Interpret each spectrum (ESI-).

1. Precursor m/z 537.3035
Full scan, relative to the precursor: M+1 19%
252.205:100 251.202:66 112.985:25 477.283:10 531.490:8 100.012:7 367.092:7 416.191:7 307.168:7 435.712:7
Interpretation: Composition C25H47NO9P-; not identified further. The selected precursor is its M+1 isotope peak. It comes off at 1.6 min. Energy setting: 30.

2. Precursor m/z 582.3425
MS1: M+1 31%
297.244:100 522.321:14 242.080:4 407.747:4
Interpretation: A weak lead: LPC 18:1;O, C26H52NO8P, [M+HCOO]-. Estimated probability 0.67. It comes off at 1.5 min. Energy setting: 30.

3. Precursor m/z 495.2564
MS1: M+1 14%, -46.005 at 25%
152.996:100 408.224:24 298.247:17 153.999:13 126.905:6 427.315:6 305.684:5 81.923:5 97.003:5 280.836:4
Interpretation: Composition C22H41NO9P-; not identified further. Class: Glycerophospholipids. The selected precursor is its M+1 isotope peak. Estimated probability 0.98. It comes off at 1.6 min. Energy setting: 30.

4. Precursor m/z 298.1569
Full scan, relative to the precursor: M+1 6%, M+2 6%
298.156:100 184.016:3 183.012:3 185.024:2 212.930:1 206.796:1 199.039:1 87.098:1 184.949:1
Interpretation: Composition C16H25O3S-; not identified further. The selected precursor is its M+1 isotope peak. It comes off at 1.3 min. Energy setting: 30.

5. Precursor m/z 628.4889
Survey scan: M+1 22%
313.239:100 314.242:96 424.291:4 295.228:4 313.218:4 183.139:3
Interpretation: Composition C36H67O8-; not identified further. The selected precursor is its M+1 isotope peak. Estimated probability 0.97. It comes off at 1.4 min. Energy setting: 30.

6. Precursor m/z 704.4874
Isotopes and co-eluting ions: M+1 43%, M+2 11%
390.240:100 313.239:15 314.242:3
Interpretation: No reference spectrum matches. Ranked ion formulas (unconfirmed): C37H71NO9P- (57% of fragment height). If right, neutral C37H72NO9P, [M-H]-. Assuming C37H71NO9P-: fragment formulas: 390.240 C19H37NO5P-, 313.239 C18H33O4-. It comes off at 1.4 min. Energy setting: 30.

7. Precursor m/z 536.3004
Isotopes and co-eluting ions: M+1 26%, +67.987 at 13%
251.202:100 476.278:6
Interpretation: Peaks explained: 476.278 C23H43NO7P-, 251.202 C16H27O2-. A weak lead: LPC 16:2, C24H46NO7P, [M+HCOO]-. Estimated probability 0.70. It comes off at 1.5 min. Energy setting: 30.

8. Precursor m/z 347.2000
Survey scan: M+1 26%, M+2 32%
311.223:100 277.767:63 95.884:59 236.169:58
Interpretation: Best ion formula, uncertain: C18H32ClO4-. Much of the strong signal is not assigned to this ion. It comes off at 1.4 min. Energy setting: 30.

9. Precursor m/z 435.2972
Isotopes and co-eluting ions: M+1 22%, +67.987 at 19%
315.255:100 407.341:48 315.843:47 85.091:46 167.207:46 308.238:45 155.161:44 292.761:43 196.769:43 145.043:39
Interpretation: Best ion formula, uncertain: C22H43O8-. A better scan would help confirm this. Much of the strong signal is not assigned to this ion. It comes off at 1.5 min. Energy setting: 30.

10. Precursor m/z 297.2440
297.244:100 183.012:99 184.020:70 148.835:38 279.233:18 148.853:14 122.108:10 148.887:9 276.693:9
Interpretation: Composition C18H33O3-; not identified further. A better scan would help confirm this. The spectrum may be mixed. It comes off at 1.5 min. Energy setting: 30.

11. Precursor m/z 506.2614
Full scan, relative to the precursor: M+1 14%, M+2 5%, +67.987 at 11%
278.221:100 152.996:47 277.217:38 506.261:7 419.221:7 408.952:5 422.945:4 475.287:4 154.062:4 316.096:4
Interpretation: Composition C24H42O9P-; not identified further. The selected precursor is its M+1 isotope peak. It comes off at 1.5 min. Energy setting: 30.

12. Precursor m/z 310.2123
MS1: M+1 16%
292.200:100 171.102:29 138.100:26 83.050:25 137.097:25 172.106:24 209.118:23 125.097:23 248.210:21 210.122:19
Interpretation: Composition C18H29O4-; not identified further. The selected precursor is its M+1 isotope peak. It comes off at 1.4 min. Energy setting: 30.

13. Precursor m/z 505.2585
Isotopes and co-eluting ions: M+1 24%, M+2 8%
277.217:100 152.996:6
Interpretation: Fragment formulas: 277.217 C18H29O2-, 152.996 C3H6O5P-. A weak lead: LPG 18:3, C24H43O9P, [M-H]-. Estimated probability 0.52. It comes off at 1.4 min. Energy setting: 30.

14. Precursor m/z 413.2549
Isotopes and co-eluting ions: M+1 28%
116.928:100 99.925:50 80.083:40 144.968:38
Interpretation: Best ion formula, uncertain: C22H37O7-. Much of the strong signal is not assigned to this ion. It comes off at 1.6 min. Energy setting: 30.

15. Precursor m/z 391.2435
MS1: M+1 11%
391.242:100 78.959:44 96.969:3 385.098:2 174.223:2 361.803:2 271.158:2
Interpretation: Best ion formula, uncertain: C21H32N3O4-. The selected precursor is its M+1 isotope peak. It comes off at 1.4 min. Energy setting: 30.

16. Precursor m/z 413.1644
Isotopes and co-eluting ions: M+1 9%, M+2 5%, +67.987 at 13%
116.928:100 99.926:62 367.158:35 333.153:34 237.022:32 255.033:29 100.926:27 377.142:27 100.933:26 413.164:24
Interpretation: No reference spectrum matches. Formula: undetermined. Mass differences fit 2 H2O to 377.142, CH2O2 to 367.158. It comes off at 1.4 min. Energy setting: 30.

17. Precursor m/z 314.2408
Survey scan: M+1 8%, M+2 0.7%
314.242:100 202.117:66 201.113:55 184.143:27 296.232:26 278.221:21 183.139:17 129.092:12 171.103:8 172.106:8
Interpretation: Best ion formula, uncertain: C18H33O4-. The selected precursor is its M+1 isotope peak. It comes off at 1.4 min. Energy setting: 30.

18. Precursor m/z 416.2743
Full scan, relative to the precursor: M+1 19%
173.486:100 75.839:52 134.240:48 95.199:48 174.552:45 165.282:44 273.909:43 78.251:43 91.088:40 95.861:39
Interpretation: Best ion formula, uncertain: C22H39O7-. The selected precursor is its M+1 isotope peak. It comes off at 1.5 min. Energy setting: 30.

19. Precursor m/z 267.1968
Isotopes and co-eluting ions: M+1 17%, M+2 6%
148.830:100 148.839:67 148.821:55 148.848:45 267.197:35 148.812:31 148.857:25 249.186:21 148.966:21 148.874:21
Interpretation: Best ion formula, uncertain: C16H27O3-. This ion alone may not settle the call. Much of the strong signal is not assigned to this ion. It comes off at 1.6 min. Energy setting: 30.

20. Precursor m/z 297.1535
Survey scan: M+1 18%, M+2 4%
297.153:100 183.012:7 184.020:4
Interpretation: [M-H]- of C16H26O3S; a weak lead is 4-decan-3-ylbenzenesulfonic acid, CCCCCCCC(CC)c1ccc(S(=O)(=O)O)cc1 or something close to it. Class: Benzene and substituted derivatives. Estimated probability 0.51. It comes off at 1.4 min. Energy setting: 30.
Chance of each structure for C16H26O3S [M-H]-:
4-decan-2-ylbenzenesulfonic acid, CCCCCCCCC(C)c1ccc(S(=O)(=O)O)cc1 (0.18)
4-decan-3-ylbenzenesulfonic acid, CCCCCCCC(CC)c1ccc(S(=O)(=O)O)cc1 (0.07)
C10-LAS, CCCCCCC(CCC)c1ccc(S(=O)(=O)O)cc1 (0.05)
4-decan-5-ylbenzenesulfonic acid, CCCCCC(CCCC)c1ccc(S(=O)(=O)O)cc1 (0.03)
none of these (0.67)

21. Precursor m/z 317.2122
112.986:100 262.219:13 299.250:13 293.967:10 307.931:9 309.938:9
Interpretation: Best ion formula, uncertain: C20H29O3-. Much of the strong signal is not assigned to this ion. The spectrum may be mixed. It comes off at 1.6 min. Energy setting: 30.

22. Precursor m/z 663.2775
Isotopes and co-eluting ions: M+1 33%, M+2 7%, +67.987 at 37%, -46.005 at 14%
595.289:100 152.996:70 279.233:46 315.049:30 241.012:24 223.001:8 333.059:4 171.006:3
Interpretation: Best ion formula, uncertain: C30H48O14P-. This ion alone may not settle the call. Estimated probability 0.86. It comes off at 1.6 min. Energy setting: 30.

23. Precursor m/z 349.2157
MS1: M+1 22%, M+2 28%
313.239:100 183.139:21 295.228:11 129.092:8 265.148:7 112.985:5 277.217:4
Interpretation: A weak lead: FA 18:1;O2, C18H34O4, [M+Cl]-. Estimated probability 0.65. It comes off at 1.3 min. Energy setting: 30.

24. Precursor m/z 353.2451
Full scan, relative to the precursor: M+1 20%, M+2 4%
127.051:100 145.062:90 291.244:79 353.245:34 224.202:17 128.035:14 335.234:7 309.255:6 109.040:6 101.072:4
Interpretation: Main product ions: 291.244 C18H31N2O-, 224.202 C14H26NO-, 145.062 C5H9N2O3-, 127.051 C5H7N2O2-. A weak lead: FA 14:1 amide of glutamine, C19H34N2O4, [M-H]-. Estimated probability 0.64. It comes off at 1.4 min. Energy setting: 30.

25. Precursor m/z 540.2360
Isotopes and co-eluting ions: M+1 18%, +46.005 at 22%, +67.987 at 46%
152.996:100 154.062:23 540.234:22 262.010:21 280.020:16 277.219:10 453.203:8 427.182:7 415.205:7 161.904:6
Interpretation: Probably LPS 18:3, C24H42NO9P, as [M+Na-2H]-. This ion alone may not settle the call. Estimated probability 0.89. It comes off at 1.3 min. Energy setting: 30.

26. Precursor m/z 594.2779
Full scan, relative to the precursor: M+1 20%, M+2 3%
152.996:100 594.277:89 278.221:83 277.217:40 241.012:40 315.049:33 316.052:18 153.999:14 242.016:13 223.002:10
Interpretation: Composition C27H46O12P-; not identified further. Class: Glycerophospholipids. The selected precursor is its M+1 isotope peak. Estimated probability 0.98. It comes off at 1.4 min. Energy setting: 30.

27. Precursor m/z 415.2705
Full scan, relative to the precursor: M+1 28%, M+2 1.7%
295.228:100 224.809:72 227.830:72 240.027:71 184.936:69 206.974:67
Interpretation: Best ion formula, uncertain: C22H39O7-. Much of the strong signal is not assigned to this ion. It comes off at 1.5 min. Energy setting: 30.

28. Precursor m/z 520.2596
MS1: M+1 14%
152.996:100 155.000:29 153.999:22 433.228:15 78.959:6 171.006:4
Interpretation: Probably LPS 18:3, C24H42NO9P, as [M-H]-. The selected precursor is its M+2 isotope peak. Estimated probability 0.71. It comes off at 1.3 min. Energy setting: 30.

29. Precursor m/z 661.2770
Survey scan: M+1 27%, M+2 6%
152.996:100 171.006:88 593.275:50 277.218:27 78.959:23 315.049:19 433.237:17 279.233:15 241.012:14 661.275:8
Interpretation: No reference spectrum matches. Ranked ion formulas (unconfirmed): C34H46O11P- (89% of fragment height). It comes off at 1.5 min. Energy setting: 30.

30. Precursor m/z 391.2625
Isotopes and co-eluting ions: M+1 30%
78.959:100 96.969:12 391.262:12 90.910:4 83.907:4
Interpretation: C20H40O5P-; most likely C20H41O5P as [M-H]-. No structure assigned. Estimated probability 0.71. It comes off at 1.5 min. Energy setting: 30.
Chance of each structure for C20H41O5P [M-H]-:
(5-pentadecyloxolan-2-yl)methyl dihydrogen phosphate, CCCCCCCCCCCCCCCC1CCC(COP(=O)(O)O)O1 (0.14)
2-[(Z)-octadec-9-enoxy]ethyl dihydrogen phosphate, CCCCCCCCC=CCCCCCCCCOCCOP(=O)(O)O (0.08)
2-[(Z)-octadec-9-en-2-yl]oxyethyl dihydrogen phosphate, CCCCCCCCC=CCCCCCCC(C)OCCOP(=O)(O)O (0.04)
[(Z)-18-ethoxyoctadec-9-enyl] dihydrogen phosphate, CCOCCCCCCCCC=CCCCCCCCCOP(=O)(O)O (0.03)
none of these (0.71)

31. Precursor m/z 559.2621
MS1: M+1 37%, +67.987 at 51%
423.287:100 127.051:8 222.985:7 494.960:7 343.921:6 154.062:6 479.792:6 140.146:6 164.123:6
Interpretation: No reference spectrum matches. Ranked ion formulas (unconfirmed): C24H39N4O11- (59% of fragment height). It comes off at 1.4 min. Energy setting: 30.

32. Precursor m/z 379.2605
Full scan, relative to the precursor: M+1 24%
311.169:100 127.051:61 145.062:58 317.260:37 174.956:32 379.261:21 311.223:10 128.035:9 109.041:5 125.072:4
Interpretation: Best ion formula, uncertain: C21H35N2O4-. Estimated probability 0.66. It comes off at 1.6 min. Energy setting: 30.

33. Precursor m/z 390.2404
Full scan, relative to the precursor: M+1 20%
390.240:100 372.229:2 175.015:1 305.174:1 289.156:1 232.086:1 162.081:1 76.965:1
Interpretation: C21H32N3O4-; most likely C21H33N3O4 as [M-H]-. No structure assigned. Estimated probability 0.87. It comes off at 1.4 min. Energy setting: 30.
Chance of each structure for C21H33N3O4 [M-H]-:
CC(C)(C)C(=O)Nc1cc(NC(=O)C(C)(C)C)c(O)c(NC(=O)C(C)(C)C)c1 (in silico) (0.14)
CC(C)(C)NC(=O)c1cc(NC(=O)C(C)(C)C)c(O)c(NC(=O)C(C)(C)C)c1 (0.06)
CC(C)(C)NC(=O)c1cc(NC(=O)C(C)(C)C)cc(NC(=O)C(C)(C)C)c1O (0.03)
none of these (0.77)

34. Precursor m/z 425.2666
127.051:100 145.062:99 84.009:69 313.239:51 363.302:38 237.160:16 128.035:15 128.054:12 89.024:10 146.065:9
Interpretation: Best ion formula, uncertain: C22H37N2O6-. Estimated probability 0.51. The spectrum may be mixed. It comes off at 1.4 min. Energy setting: 30.

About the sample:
Source: Helicoverpa armigera
Mass spectrometer: Thermo Fusion Tribrid Orbitrap
Material: whole larvae
Medium: artificial diet
Time: mid response (12-24 h)
Method: negative mode
Treatment: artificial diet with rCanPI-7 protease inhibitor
Sample metadata: sample source: Mid
Dataset: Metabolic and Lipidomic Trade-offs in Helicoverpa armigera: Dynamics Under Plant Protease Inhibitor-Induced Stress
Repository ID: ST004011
